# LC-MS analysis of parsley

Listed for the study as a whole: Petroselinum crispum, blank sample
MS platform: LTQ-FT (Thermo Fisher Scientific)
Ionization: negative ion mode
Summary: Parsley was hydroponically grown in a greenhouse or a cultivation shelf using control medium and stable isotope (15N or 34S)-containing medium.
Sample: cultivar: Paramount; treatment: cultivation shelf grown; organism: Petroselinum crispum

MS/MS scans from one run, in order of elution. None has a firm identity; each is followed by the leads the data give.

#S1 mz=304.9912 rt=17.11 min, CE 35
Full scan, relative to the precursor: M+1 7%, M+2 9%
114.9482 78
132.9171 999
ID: Likely inorganic or metal-containing ion. A better scan would help confirm this. Confidence 0.78.

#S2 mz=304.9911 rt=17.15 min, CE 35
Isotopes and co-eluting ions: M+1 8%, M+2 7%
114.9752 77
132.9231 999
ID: Likely inorganic or metal-containing ion. A better scan would help confirm this. Confidence 0.78.

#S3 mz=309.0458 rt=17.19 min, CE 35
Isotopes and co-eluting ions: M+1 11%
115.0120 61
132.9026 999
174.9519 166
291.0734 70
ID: Likely inorganic or metal-containing ion. Confidence 0.65.
